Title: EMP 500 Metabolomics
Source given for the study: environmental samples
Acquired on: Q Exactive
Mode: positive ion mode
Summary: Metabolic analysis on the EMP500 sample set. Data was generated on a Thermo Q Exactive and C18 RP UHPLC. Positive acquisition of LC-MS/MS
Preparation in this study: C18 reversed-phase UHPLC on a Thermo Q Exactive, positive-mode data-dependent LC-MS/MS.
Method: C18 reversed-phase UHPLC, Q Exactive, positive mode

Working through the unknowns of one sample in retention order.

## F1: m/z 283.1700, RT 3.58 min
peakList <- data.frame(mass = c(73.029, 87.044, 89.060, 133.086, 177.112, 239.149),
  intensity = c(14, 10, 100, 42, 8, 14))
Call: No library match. Formula: undetermined. Low-mass fragments fit 133.086 C6H13O3+, 89.060 C4H9O2+, 87.044 C4H7O2+, 73.029 C3H5O2+. Often a marker: 133.086 (polyethylene glycol unit), 89.060 (polyethylene glycol unit); isomers are possible.

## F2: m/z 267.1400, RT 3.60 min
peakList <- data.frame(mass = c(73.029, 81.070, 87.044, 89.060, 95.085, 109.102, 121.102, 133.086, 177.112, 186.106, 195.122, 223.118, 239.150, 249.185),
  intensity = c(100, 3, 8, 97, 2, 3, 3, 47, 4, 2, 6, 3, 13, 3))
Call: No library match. Formula: undetermined. Low-mass fragments fit 89.060 C4H9O2+, 87.044 C4H7O2+, 73.029 C3H5O2+. Often a marker: 89.060 (polyethylene glycol unit); isomers are possible.

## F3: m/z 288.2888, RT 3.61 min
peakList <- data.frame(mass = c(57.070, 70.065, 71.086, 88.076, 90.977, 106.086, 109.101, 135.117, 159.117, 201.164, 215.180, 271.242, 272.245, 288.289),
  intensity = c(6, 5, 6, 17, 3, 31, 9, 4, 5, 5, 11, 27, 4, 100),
  ion = c("C4H9+", "C4H8N+", "C5H11+", "C4H10NO+", NA, "C4H12NO2+", "C8H13+", "C10H15+", NA, NA, NA, NA, NA, "C17H38NO2+ (precursor)"))
Call: Best ion formula, uncertain: C17H38NO2+. Estimated probability 0.86.
Structure candidates for C17H34O2 [M+NH4]+, most likely first: Methyl hexadecanoate, CCCCCCCCCCCCCCCC(=O)OC 0.30 | FA 17:0, CCCCCCCCCCCCCCCCC(=O)O 0.13 | something else 0.57

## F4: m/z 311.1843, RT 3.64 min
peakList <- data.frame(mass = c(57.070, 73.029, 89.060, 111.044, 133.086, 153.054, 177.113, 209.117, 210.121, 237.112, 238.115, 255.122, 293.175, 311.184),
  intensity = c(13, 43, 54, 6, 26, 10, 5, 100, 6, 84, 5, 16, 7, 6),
  ion = c("C4H9+", "C3H5O2+", NA, "C6H7O2+", NA, "C8H9O3+", NA, "C12H17O3+", NA, "C13H17O4+ (C4H10O lost)", NA, "C13H19O5+ (C4H8 lost)", "C17H25O4+ (H2O lost)", "C17H27O5+ (precursor)"))
Call: Best ion formula, uncertain: C17H27O5+. This scan alone may not settle the call. Estimated probability 0.88.

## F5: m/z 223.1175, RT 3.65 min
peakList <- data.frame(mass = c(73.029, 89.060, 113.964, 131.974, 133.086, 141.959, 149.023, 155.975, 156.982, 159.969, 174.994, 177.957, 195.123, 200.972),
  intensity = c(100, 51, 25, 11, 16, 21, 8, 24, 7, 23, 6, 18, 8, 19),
  ion = c("C3H5O2+", "C4H9O2+", NA, NA, "C6H13O3+ (C3H6O3 lost)", NA, NA, NA, NA, NA, NA, NA, "C8H19O5+ (CO lost)", NA))
Call: [M+H]+ of C9H18O6; best candidate, uncertain: 2-[2-[2-(2-hydroxyethoxy)ethoxy]ethoxy]ethyl formate, O=COCCOCCOCCOCCO. Class: Carboxylic acids and derivatives. Estimated probability 0.51.
Structure candidates for C9H18O6 [M+H]+, most likely first: 2-[2-[2-(2-hydroxyethoxy)ethoxy]ethoxy]ethyl formate, O=COCCOCCOCCOCCO 0.51 | something else 0.49

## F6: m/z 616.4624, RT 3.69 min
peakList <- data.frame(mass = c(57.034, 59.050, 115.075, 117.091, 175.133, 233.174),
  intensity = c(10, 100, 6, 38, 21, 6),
  ion = c("C3H5O+", "C3H7O+", "C6H11O2+", "C6H13O2+", "C9H19O3+", "C12H25O4+"))
Call: Likely PPG (10), CC(O)COC(C)COC(C)COC(C)COC(C)COC(C)COC(C)COC(C)COC(C)COC(C)CO (C30H62O11, [M+NH4]+). Estimated probability 0.81.
Structure candidates for C30H62O11 [M+NH4]+, most likely first: PPG (10), CC(O)COC(C)COC(C)COC(C)COC(C)COC(C)COC(C)COC(C)COC(C)COC(C)CO 0.81 | CC(O)COC(C)COC(C)COC(C)COC(C)COCC(C)OCC(C)OCC(C)OCC(C)OCC(C)O 0.06 | something else 0.13

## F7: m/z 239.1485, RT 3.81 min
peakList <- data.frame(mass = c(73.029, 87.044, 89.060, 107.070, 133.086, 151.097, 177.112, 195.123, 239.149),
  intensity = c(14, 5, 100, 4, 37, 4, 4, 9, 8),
  ion = c("C3H5O2+", "C4H7O2+", "C4H9O2+ (*CCOCCO)", NA, "C6H13O3+ (*CCOCCOCCO)", NA, NA, "C8H19O5+ (C2H4O lost)", "C10H23O6+ (precursor)"))
Call: Likely pentaethylene glycol, OCCOCCOCCOCCOCCO (C10H22O6, [M+H]+). Estimated probability 0.88.
Structure candidates for C10H22O6 [M+H]+, most likely first: pentaethylene glycol, OCCOCCOCCOCCOCCO 0.88 | something else 0.12

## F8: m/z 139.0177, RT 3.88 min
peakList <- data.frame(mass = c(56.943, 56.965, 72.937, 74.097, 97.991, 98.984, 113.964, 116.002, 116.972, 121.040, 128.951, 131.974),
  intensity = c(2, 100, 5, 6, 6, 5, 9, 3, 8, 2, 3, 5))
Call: Reads as inorganic or metal-containing ion. Estimated probability 0.80.

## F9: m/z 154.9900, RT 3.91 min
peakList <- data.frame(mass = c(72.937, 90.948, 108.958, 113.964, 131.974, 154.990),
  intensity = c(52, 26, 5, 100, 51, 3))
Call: Reads as inorganic or metal-containing ion. Estimated probability 0.80.

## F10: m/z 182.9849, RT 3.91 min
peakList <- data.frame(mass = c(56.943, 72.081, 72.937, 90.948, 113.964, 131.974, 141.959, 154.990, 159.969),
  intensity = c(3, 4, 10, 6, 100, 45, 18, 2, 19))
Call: Reads as inorganic or metal-containing ion. Estimated probability 0.80.

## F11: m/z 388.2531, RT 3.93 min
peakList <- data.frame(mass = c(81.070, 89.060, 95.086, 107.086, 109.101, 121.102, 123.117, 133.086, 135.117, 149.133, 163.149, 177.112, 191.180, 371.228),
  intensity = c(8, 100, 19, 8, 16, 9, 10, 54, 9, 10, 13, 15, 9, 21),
  ion = c("C6H9+", "C4H9O2+ (*CCOCCO)", "C7H11+", "C8H11+", "C8H13+", "C9H13+", "C9H15+", "C6H13O3+ (*CCOCCOCCO)", "C10H15+", "C11H17+", "C12H19+", "C8H17O4+ (*CCOCCOCCOCCO)", "C14H23+", "C16H35O9+ (NH3 lost)"))
Call: Likely Octaethylene glycol, OCCOCCOCCOCCOCCOCCOCCOCCO (C16H34O9, [M+NH4]+). Estimated probability 0.83.
Structure candidates for C16H34O9 [M+NH4]+, most likely first: Octaethylene glycol, OCCOCCOCCOCCOCCOCCOCCOCCO 0.83 | something else 0.17

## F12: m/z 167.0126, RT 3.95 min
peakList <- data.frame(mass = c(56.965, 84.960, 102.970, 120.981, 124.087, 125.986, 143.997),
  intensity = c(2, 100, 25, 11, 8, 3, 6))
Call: Reads as inorganic or metal-containing ion. Estimated probability 0.80.

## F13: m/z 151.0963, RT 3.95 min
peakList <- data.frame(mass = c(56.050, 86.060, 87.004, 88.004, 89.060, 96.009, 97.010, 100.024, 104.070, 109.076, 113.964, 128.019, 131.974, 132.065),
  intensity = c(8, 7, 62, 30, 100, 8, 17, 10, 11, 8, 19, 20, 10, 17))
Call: Likely Triethylene glycol, OCCOCCOCCO (C6H14O4, [M+H]+). Some main peaks are unassigned, so the spectrum may be mixed.

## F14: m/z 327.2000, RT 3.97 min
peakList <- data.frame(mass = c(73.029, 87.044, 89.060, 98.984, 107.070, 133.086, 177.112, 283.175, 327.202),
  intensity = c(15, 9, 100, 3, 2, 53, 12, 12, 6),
  ion = c("C3H5O2+", "C4H7O2+", "C4H9O2+ (*CCOCCO)", NA, NA, "C6H13O3+ (*CCOCCOCCO)", "C8H17O4+ (*CCOCCOCCOCCO)", "C12H27O7+ (C2H4O lost)", "C14H31O8+ (precursor)"))
Call: Likely heptaethylene glycol, OCCOCCOCCOCCOCCOCCOCCO (C14H30O8, [M+H]+). Estimated probability 0.74.
Structure candidates for C14H30O8 [M+H]+, most likely first: heptaethylene glycol, OCCOCCOCCOCCOCCOCCOCCO 0.74 | something else 0.26

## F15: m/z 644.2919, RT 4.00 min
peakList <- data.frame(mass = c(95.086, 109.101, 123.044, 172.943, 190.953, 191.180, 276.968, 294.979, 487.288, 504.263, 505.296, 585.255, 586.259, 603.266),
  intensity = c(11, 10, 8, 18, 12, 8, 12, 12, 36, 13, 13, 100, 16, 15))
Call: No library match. Formula: undetermined. Low-mass fragments fit 109.101 C8H13+, 95.086 C7H11+.

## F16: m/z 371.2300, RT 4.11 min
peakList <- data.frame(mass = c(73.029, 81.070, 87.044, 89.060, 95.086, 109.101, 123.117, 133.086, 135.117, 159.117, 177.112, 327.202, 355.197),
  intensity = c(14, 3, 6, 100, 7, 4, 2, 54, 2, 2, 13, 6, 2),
  ion = c("C3H5O2+", NA, "C4H7O2+", "C4H9O2+", "C7H11+", "C8H13+", NA, "C6H13O3+", NA, NA, "C8H17O4+", "C14H31O8+ (C2H4O lost)", NA))
Call: [M+H]+ of C16H34O9; probably Octaethylene glycol, OCCOCCOCCOCCOCCOCCOCCOCCO or a near isomer. Estimated probability 0.76.
Structure candidates for C16H34O9 [M+H]+, most likely first: Octaethylene glycol, OCCOCCOCCOCCOCCOCCOCCOCCO 0.45 | something else 0.55

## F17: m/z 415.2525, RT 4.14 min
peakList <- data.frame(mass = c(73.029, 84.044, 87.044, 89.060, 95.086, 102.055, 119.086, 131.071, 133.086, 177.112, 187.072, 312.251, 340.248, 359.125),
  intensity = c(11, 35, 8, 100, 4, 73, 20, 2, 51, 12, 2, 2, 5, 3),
  ion = c("C3H5O2+", NA, "C4H7O2+", "C4H9O2+ (*CCOCCO)", "C7H11+", NA, "C9H11+", NA, "C6H13O3+ (*CCOCCOCCO)", "C8H17O4+ (*CCOCCOCCOCCO)", NA, NA, NA, NA))
Call: Likely Nonaethylene glycol, OCCOCCOCCOCCOCCOCCOCCOCCOCCO (C18H38O10, [M+H]+). Estimated probability 0.79.
Structure candidates for C18H38O10 [M+H]+, most likely first: Nonaethylene glycol, OCCOCCOCCOCCOCCOCCOCCOCCOCCO 0.79 | OCCOCCOCCOCCOCCOCC(O)CCC(CO)(CO)CO 0.06 | OCCOCCOCCOCC(COCCO)COCCOCCOCCO 0.04 | something else 0.11

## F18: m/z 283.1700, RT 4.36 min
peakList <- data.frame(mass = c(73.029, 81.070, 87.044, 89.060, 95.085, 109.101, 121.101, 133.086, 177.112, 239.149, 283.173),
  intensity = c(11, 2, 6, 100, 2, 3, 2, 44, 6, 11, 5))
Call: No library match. Formula: undetermined. Low-mass fragments fit 133.086 C6H13O3+, 89.060 C4H9O2+, 87.044 C4H7O2+, 73.029 C3H5O2+. Often a marker: 133.086 (polyethylene glycol unit), 89.060 (polyethylene glycol unit); isomers are possible.

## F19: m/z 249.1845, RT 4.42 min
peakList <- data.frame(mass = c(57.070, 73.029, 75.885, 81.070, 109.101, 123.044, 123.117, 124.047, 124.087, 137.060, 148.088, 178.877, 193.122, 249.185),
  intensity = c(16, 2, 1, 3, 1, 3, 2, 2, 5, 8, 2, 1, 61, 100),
  ion = c("C4H9+ (*C(C)(C)C)", NA, NA, "C6H9+", NA, "C7H7O2+", NA, NA, NA, "C8H9O2+", NA, NA, "C12H17O2+ (*c1cc(C(C)=O)cc(C(C)(C)C)c1O)", "C16H25O2+ (precursor)"))
Call: Likely 3',5'-Bis(tert-butyl)-4'-hydroxyacetophenone, CC(=O)c1cc(C(C)(C)C)c(O)c(C(C)(C)C)c1 (C16H24O2, [M+H]+). Estimated probability 0.74.
Structure candidates for C16H24O2 [M+H]+, most likely first: 3',5'-Bis(tert-butyl)-4'-hydroxyacetophenone, CC(=O)c1cc(C(C)(C)C)c(O)c(C(C)(C)C)c1 0.74 | 1-(3,5-ditert-butyl-2-hydroxyphenyl)ethanone, CC(=O)c1cc(C(C)(C)C)cc(C(C)(C)C)c1O 0.03 | 7-tert-butyl-2,2,8-trimethyl-3,4-dihydrochromen-6-ol, Cc1c2c(cc(O)c1C(C)(C)C)CCC(C)(C)O2 0.03 | something else 0.20

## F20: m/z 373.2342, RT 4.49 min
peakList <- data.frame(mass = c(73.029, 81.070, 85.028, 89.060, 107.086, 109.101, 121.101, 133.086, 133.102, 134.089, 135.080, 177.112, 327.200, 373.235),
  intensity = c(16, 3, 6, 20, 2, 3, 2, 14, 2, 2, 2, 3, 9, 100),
  ion = c("C3H5O2+", "C6H9+", "C4H5O2+", NA, "C8H11+", "C8H13+", "C9H13+", NA, "C10H13+", NA, "C9H11O+", NA, NA, "C21H34NaO4+ (precursor)"))
Call: Best ion formula, uncertain: C21H34NaO4+. This scan alone may not settle the call. Estimated probability 0.77.

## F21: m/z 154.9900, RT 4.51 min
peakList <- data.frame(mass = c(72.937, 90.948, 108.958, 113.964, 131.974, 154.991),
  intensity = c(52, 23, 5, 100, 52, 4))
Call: Reads as inorganic or metal-containing ion. Estimated probability 0.80.

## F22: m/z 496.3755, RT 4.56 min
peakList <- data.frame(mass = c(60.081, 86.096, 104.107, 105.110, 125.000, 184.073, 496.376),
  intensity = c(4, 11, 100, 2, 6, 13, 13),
  ion = c("C3H10N+", "C5H12N+", "C5H14NO+", NA, "C2H6O4P+", "C5H15NO4P+", "C25H55NO6P+ (precursor)"))
Call: Likely the lipid LPC O-17:0 (C25H54NO6P, [M+H]+). Estimated probability 0.80.

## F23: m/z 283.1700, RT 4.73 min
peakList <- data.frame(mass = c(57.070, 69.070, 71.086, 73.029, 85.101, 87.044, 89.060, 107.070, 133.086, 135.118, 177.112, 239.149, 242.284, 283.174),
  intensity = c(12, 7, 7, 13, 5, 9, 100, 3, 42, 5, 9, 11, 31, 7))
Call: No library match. Formula: undetermined. Low-mass fragments fit 133.086 C6H13O3+, 89.060 C4H9O2+, 87.044 C4H7O2+, 85.101 C6H13+, 73.029 C3H5O2+, 71.086 C5H11+, 69.070 C5H9+, 57.070 C4H9+. Often a marker: 133.086 (polyethylene glycol unit), 89.060 (polyethylene glycol unit); isomers are possible.

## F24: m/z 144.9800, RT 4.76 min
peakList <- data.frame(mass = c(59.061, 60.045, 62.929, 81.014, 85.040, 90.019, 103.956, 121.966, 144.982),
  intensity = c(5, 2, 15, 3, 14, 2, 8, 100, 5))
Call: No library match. Formula: undetermined.

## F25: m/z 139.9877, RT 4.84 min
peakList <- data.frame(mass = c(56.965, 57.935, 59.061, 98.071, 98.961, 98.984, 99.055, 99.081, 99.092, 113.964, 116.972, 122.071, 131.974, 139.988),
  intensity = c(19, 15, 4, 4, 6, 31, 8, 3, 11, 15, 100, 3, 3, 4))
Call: Reads as inorganic or metal-containing ion. Estimated probability 0.80.

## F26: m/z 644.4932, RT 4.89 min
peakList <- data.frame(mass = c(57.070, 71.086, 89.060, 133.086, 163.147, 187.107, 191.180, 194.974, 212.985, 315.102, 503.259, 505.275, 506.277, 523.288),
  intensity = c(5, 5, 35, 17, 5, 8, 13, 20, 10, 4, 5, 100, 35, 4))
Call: Best ion formula, uncertain: C32H70NO11+. Some main peaks are unassigned, so the spectrum may be mixed.

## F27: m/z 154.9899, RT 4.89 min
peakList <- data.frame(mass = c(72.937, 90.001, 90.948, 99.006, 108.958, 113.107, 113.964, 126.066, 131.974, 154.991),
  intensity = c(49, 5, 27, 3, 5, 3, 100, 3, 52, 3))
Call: Reads as inorganic or metal-containing ion. Estimated probability 0.80.

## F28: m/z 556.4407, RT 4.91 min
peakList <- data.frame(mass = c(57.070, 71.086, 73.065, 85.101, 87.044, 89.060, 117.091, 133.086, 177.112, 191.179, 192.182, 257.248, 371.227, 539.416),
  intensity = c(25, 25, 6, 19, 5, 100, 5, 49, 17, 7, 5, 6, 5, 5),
  ion = c("C4H9+", "C5H11+", "C4H9O+", "C6H13+", "C4H7O2+", "C4H9O2+", "C6H13O2+", "C6H13O3+", "C8H17O4+", "C14H23+", NA, "C16H33O2+", "C16H35O9+", "C28H59O9+ (NH3 lost)"))
Call: [M+NH4]+ of C28H58O9; probably Octaethylene glycol monododecyl ether, CCCCCCCCCCCCOCCOCCOCCOCCOCCOCCOCCOCCO or a near isomer. Estimated probability 0.74.
Structure candidates for C28H58O9 [M+NH4]+, most likely first: Octaethylene glycol monododecyl ether, CCCCCCCCCCCCOCCOCCOCCOCCOCCOCCOCCOCCO 0.74 | something else 0.26

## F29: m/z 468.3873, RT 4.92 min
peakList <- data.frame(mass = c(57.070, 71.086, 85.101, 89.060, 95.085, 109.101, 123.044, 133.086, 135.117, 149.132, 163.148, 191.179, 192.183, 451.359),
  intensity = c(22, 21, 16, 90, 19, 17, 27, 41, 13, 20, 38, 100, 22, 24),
  ion = c("C4H9+", "C5H11+", "C6H13+", NA, "C7H11+", "C8H13+", "C7H7O2+", NA, "C10H15+", "C11H17+", "C12H19+", "C14H23+", NA, NA))
Call: [M+NH4]+ of C24H50O7; a weak lead is Hexaethylene glycol monododecyl ether, CCCCCCCCCCCCOCCOCCOCCOCCOCCOCCO or something close to it. This scan alone may not settle the call. Estimated probability 0.61.
Structure candidates for C24H50O7 [M+NH4]+, most likely first: Hexaethylene glycol monododecyl ether, CCCCCCCCCCCCOCCOCCOCCOCCOCCOCCO 0.61 | something else 0.39
